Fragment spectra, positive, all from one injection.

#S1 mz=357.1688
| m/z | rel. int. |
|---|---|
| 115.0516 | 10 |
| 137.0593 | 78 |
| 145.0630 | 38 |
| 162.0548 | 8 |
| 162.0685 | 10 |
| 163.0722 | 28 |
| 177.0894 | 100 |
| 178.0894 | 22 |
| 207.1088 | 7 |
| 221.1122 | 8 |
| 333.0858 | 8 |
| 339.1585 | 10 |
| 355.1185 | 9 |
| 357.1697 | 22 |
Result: Composition C21H25O5+; not identified further. A better scan would help confirm this. (p = 0.96). tR 229 s.
Candidates, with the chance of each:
Hexahydrocurcumin, COc1cc(CCC(=O)CC(O)CCc2ccc(O)c(OC)c2)ccc1O as [M+H-H2O]+, p=0.30
COc1cc(CCC(=O)CC(CC(C)=O)c2ccc(O)cc2)ccc1O as [M+H]+, p=0.03
not listed, p=0.67
Assigned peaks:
357.1697 = C21H25O5+ precursor
339.1585 = C21H23O4+ (loss of H2O)
177.0894 = C11H13O2+
145.0630 = C10H9O+
137.0593 = C8H9O2+

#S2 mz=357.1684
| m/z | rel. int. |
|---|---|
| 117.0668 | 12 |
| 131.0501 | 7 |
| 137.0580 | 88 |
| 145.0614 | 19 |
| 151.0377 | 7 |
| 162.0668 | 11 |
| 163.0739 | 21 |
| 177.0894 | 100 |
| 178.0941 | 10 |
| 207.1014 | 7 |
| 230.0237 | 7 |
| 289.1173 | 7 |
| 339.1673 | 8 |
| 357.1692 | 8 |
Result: Composition C21H25O5+; not identified further. A better scan would help confirm this. (p = 0.96). tR 230 s.
Candidates, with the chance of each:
Hexahydrocurcumin, COc1cc(CCC(=O)CC(O)CCc2ccc(O)c(OC)c2)ccc1O as [M+H-H2O]+, p=0.30
COc1cc(CCC(=O)CC(CC(C)=O)c2ccc(O)cc2)ccc1O as [M+H]+, p=0.03
not listed, p=0.67
Assigned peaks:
357.1692 = C21H25O5+ precursor
207.1014 = C12H15O3+
177.0894 = C11H13O2+
163.0739 = C10H11O2+
151.0377 = C8H7O3+
137.0580 = C8H9O2+

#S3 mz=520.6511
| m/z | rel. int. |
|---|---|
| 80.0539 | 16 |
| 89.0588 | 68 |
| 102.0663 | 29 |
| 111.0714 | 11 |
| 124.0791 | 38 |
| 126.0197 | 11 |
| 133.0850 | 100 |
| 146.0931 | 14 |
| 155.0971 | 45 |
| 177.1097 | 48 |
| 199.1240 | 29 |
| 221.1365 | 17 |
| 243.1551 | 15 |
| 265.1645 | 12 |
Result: Fragments with one fitting formula: 89.0588 C4H9O2+. tR 230 s.

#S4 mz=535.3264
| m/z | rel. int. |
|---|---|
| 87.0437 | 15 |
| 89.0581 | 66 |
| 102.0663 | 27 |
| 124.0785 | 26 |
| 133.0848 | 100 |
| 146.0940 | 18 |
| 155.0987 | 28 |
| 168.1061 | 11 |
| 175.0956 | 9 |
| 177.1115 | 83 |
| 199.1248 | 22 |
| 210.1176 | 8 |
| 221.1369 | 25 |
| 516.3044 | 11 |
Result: Tentative composition C30H47O8+. A better scan would help confirm this. (p = 0.76). tR 231 s.
Assigned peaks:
175.0956 = C8H15O4+
87.0437 = C4H7O2+

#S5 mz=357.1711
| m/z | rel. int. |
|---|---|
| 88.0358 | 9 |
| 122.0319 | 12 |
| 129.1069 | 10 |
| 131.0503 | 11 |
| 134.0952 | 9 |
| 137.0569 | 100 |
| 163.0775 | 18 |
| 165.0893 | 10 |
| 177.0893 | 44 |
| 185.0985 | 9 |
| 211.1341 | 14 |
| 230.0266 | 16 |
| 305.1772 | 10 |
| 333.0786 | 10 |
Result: Tentative composition C21H25O5+. A better scan would help confirm this. Some main peaks are unassigned, so the spectrum may be mixed. tR 231 s.

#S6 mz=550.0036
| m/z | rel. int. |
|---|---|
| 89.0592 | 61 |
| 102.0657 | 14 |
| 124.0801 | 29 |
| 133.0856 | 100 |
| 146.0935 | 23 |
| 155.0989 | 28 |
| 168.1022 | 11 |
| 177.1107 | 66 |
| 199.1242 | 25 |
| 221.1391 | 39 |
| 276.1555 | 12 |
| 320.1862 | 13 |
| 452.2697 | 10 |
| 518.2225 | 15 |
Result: Fragments with one fitting formula: 89.0592 C4H9O2+. tR 232 s.

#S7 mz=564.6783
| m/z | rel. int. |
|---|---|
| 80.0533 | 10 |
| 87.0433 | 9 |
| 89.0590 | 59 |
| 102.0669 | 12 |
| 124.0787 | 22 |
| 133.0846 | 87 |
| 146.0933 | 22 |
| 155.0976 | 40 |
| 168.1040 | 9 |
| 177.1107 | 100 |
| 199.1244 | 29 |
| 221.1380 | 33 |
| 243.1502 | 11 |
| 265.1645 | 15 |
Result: Fragments with one fitting formula: 89.0590 C4H9O2+, 87.0433 C4H7O2+. tR 233 s.

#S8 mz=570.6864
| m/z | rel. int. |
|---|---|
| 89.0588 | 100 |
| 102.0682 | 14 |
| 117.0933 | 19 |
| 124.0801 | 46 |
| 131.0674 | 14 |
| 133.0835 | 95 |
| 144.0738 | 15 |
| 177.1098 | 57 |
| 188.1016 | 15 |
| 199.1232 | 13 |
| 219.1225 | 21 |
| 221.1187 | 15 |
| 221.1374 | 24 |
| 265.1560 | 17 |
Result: Fragments with one fitting formula: 89.0588 C4H9O2+. tR 233 s.

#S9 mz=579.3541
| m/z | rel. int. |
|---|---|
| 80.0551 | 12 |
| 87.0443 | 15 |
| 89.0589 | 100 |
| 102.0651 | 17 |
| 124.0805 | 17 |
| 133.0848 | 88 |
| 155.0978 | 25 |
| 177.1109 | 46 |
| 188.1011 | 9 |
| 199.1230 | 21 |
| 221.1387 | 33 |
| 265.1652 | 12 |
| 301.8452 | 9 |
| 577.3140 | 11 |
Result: Tentative composition C32H51O9+. A better scan would help confirm this. (p = 0.87). tR 234 s.
Assigned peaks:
87.0443 = C4H7O2+

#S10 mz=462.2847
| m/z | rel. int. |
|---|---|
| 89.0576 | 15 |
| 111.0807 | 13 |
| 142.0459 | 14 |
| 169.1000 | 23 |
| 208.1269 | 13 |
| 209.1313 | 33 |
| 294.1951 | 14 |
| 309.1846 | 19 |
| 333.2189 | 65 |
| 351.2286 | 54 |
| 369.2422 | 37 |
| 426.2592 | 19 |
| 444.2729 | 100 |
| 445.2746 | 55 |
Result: Likely formula C26H39NO6 ([M+H]+, ion C26H40NO6+). (p = 0.82). tR 234 s.
Assigned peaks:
444.2729 = C26H38NO5+ (loss of H2O)
426.2592 = C26H36NO4+ (loss of 2 H2O)
369.2422 = C24H33O3+ (loss of C2H7NO3)
351.2286 = C24H31O2+
333.2189 = C24H29O+
209.1313 = C16H17+
169.1000 = C13H13+
111.0807 = C7H11O+

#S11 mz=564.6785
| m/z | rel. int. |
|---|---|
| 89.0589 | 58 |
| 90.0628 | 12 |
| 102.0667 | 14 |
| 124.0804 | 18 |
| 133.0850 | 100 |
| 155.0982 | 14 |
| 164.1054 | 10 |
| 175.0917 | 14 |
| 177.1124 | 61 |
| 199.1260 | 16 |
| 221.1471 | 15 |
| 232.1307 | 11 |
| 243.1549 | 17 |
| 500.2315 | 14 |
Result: Fragments with one fitting formula: 89.0589 C4H9O2+. tR 234 s.

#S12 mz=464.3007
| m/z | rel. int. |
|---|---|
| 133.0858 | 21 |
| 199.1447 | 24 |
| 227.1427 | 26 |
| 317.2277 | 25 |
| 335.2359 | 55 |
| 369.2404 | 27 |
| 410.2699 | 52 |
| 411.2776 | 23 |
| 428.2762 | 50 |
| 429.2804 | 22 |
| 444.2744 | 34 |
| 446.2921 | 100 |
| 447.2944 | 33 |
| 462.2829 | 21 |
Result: Likely formula C26H41NO6 ([M+H]+, ion C26H42NO6+). tR 236 s.

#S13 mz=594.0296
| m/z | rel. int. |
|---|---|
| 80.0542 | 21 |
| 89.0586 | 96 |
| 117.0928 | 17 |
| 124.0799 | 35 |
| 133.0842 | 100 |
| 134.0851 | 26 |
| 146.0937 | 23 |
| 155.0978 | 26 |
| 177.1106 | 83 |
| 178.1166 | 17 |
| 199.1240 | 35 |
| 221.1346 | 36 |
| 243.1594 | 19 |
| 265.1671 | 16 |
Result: Fragments with one fitting formula: 89.0586 C4H9O2+. tR 236 s.

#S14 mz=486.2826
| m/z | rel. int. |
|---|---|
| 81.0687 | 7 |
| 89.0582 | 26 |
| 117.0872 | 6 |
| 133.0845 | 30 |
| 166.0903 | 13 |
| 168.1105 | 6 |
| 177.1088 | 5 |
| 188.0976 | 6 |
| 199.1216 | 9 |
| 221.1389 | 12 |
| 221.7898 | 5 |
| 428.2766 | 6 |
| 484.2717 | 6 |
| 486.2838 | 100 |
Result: Fragments with one fitting formula: 89.0582 C4H9O2+. tR 238 s.

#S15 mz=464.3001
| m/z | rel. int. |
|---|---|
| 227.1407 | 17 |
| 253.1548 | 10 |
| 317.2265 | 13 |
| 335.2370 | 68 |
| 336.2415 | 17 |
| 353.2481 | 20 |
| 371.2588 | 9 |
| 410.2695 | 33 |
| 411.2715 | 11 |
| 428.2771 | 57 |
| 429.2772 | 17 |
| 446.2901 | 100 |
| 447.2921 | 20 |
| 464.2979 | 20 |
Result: Composition C26H42NO6+; not identified further. A better scan would help confirm this. tR 238 s.

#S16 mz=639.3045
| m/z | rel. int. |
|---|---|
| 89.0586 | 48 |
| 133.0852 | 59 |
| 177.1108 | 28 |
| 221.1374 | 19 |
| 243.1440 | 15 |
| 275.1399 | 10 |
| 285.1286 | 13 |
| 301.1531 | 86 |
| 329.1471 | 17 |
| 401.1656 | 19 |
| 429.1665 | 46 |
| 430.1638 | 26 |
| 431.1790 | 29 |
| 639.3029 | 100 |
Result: Fragments with one fitting formula: 89.0586 C4H9O2+. tR 240 s.

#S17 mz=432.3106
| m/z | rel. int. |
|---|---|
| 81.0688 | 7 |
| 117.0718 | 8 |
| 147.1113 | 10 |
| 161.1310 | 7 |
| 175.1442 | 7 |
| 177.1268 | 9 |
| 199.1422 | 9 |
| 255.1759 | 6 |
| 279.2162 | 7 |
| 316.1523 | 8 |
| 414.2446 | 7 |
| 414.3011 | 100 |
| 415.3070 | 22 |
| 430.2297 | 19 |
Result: Composition C26H42NO4+; not identified further. tR 241 s.

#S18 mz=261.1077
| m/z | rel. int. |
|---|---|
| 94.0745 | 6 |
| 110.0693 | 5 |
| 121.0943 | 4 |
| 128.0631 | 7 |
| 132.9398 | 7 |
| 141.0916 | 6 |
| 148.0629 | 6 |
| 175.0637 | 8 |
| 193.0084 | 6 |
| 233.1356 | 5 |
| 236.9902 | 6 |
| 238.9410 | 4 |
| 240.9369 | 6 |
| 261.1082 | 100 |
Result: Tentative composition C13H18NaO4+. This ion alone may not settle the call. tR 242 s.

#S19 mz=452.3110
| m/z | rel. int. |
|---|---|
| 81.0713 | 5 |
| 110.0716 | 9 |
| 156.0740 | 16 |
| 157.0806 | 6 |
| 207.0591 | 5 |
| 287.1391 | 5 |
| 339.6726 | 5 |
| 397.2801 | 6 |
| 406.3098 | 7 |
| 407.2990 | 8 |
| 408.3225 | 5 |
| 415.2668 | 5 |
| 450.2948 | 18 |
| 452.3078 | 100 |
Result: Tentative composition C27H43NNaO3+. This ion alone may not settle the call. tR 244 s.

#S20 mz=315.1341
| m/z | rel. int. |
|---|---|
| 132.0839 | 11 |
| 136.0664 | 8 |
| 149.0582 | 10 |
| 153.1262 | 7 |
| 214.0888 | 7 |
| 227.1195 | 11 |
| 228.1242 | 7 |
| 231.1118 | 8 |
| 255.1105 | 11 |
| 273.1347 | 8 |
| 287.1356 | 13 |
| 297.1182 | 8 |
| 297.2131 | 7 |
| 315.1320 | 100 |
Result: Composition C17H19N2O4+; not identified further. A better scan would help confirm this. tR 244 s.

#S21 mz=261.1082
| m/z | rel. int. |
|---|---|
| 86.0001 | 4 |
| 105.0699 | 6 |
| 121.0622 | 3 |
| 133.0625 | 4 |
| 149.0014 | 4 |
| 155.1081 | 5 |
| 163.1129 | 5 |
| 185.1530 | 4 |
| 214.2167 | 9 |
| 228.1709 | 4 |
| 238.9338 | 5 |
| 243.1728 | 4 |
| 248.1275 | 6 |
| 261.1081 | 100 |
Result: Composition C13H18NaO4+; not identified further. This ion alone may not settle the call. tR 245 s.

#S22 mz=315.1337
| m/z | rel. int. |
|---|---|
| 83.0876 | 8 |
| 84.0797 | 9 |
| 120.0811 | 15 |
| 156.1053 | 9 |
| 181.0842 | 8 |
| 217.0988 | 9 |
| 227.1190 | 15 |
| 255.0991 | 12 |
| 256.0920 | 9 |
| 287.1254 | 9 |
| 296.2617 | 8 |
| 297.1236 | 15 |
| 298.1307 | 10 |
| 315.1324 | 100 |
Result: Tentative composition C17H19N2O4+. tR 245 s.

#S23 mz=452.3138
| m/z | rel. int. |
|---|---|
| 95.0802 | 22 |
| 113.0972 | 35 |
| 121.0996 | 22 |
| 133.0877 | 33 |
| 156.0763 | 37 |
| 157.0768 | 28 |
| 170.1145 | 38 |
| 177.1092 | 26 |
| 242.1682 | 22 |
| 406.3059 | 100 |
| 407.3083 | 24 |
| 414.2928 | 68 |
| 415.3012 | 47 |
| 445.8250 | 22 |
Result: Tentative composition C27H43NNaO3+. This ion alone may not settle the call. tR 245 s.

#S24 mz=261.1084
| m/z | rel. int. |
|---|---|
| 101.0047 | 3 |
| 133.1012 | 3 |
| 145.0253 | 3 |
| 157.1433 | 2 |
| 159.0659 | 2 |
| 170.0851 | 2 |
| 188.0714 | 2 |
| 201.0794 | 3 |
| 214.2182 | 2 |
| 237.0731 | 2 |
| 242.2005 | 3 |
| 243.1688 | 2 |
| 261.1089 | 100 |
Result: Composition C13H18NaO4+; not identified further. This ion alone may not settle the call. tR 246 s.

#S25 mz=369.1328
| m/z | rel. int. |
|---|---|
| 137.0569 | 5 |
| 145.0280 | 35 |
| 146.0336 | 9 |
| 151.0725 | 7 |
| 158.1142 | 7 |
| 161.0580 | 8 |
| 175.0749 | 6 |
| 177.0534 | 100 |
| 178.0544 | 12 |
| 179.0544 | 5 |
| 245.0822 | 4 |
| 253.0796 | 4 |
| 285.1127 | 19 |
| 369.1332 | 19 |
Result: [M+H]+ of C21H20O6; a weak lead is curcumin, COc1cc(C=CC(=O)CC(=O)C=Cc2ccc(O)c(OC)c2)ccc1O or something close to it. A better scan would help confirm this. (p = 0.54). tR 247 s.
Assigned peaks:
369.1332 = C21H21O6+ precursor
179.0544 = C6H11O6+
177.0534 = C10H9O3+
175.0749 = C11H11O2+
161.0580 = C10H9O2+
145.0280 = C9H5O2+

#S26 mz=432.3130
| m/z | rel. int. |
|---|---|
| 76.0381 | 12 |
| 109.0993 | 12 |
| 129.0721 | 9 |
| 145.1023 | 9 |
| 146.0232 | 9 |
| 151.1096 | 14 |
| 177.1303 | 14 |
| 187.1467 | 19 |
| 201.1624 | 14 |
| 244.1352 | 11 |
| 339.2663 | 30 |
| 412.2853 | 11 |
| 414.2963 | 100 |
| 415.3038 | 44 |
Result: Composition C26H42NO4+; not identified further. A better scan would help confirm this. (p = 0.97). tR 247 s.
Assigned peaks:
414.2963 = C26H40NO3+ (loss of H2O)
339.2663 = C24H35O+ (loss of C2H7NO3)
201.1624 = C15H21+
187.1467 = C14H19+
151.1096 = C10H15O+
109.0993 = C8H13+
76.0381 = C2H6NO2+

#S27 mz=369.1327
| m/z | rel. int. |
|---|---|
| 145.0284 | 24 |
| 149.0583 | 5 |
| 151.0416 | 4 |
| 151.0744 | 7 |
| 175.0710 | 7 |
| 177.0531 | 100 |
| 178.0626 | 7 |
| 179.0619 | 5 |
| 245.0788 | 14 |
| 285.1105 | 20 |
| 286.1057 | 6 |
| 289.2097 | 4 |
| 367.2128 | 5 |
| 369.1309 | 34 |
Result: Likely formula C21H20O6 ([M+H]+, ion C21H21O6+). (p = 0.88). tR 248 s.
Assigned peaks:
369.1309 = C21H21O6+ precursor
285.1105 = C17H17O4+ (loss of C4H4O2)
245.0788 = C14H13O4+
177.0531 = C10H9O3+
151.0744 = C9H11O2+
149.0583 = C9H9O2+
145.0284 = C9H5O2+

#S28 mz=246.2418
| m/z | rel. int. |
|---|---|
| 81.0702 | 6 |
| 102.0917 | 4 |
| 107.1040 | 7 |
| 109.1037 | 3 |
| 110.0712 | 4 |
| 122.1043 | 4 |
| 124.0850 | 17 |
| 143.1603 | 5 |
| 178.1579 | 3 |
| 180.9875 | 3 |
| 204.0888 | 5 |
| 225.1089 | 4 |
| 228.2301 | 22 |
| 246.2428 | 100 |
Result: Tentative composition C14H32NO2+. tR 250 s.

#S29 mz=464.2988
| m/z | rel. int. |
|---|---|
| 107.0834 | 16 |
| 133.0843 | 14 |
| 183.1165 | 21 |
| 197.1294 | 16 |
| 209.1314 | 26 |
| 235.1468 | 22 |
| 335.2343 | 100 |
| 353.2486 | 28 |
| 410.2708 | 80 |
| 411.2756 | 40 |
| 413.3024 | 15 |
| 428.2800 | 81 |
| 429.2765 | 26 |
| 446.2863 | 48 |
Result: [M+H]+ of C26H41NO6; a weak lead is 7-oxo-glycodeoxycholate, CC(CCC(=O)NCC(=O)O)C1CCC2C3C(=O)CC4CC(O)CCC4(C)C3CC(O)C12C or something close to it. Likely class: Steroids and steroid derivatives. (p = 0.51). tR 251 s.
Candidates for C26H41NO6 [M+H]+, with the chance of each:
7-oxo-glycodeoxycholate, CC(CCC(=O)NCC(=O)O)C1CCC2C3C(=O)CC4CC(O)CCC4(C)C3CC(O)C12C, p=0.42
not listed, p=0.58
Assigned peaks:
446.2863 = C26H40NO5+ (loss of H2O)
335.2343 = C24H31O+
235.1468 = C18H19+
209.1314 = C16H17+
197.1294 = C15H17+
183.1165 = C14H15+
107.0834 = C8H11+

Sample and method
Organism: Homo sapiens
MS platform: maXis impact HD
Preparation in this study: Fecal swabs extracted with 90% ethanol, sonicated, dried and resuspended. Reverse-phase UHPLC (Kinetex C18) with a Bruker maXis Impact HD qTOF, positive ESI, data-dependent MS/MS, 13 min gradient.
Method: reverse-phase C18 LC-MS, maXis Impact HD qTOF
Extract: 90% ethanol-water
Material: stool (fecal swab)
Project: American Gut Phase 1 - Metabolomics
Keywords: human, stool, fecal, metabolome
MassIVE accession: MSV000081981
